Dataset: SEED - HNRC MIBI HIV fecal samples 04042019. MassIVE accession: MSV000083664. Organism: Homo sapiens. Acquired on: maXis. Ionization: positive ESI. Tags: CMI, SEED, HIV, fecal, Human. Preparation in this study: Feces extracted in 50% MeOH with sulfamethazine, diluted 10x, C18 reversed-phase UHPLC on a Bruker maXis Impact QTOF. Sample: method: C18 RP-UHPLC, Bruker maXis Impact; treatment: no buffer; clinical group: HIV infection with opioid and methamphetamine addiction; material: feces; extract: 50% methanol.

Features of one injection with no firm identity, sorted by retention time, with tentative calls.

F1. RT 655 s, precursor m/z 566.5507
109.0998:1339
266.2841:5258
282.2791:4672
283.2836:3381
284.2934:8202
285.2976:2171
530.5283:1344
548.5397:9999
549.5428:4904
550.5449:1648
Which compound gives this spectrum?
Neutral losses: 2 H2O to 530.5283. Low-mass fragments fit 109.0998 C8H13+.

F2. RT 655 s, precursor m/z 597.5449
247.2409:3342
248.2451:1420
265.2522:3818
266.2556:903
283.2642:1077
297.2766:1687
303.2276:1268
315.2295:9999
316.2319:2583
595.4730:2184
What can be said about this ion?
Ion formula probably C37H73O5+. This spectrum alone may not be enough to confirm it.

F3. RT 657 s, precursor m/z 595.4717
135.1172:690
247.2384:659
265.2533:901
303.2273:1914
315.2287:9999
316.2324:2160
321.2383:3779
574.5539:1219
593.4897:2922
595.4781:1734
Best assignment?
Ion formula probably C39H63O4+. (p = 0.66).
Peak assignments: 247.2384 C18H31+; 315.2287 C21H31O2+; 321.2383 C20H33O3+

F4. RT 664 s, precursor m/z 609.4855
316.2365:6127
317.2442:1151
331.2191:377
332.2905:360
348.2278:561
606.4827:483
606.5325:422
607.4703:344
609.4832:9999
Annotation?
Tentative formulas, best first: C40H65O4+ (74% of fragment height).

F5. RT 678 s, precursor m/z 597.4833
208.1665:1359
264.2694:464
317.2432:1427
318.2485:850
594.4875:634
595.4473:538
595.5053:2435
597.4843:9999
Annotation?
Ion formula probably C37H66NaO4+. This ion alone may not settle the call.

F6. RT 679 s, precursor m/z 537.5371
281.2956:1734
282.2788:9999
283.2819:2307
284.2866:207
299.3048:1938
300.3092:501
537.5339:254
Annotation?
Ion formula probably C34H69N2O2+. This scan alone may not settle the call.

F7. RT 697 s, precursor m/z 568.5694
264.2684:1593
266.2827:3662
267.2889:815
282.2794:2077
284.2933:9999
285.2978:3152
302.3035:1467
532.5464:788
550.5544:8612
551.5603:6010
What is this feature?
Likely the lipid Cer 36:0;O2 (C36H73NO3, [M+H]+). (p = 0.74).
Peak assignments: 266.2827 C18H36N+; 284.2933 C18H38NO+; 302.3035 C18H40NO2+

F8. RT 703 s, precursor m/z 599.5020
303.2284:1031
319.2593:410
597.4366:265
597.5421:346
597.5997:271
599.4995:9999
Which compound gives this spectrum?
Ion formula probably C39H67O4+. (p = 0.84).
Peak assignments: 303.2284 C20H31O2+; 319.2593 C21H35O2+; 599.4995 C39H67O4+ (precursor)
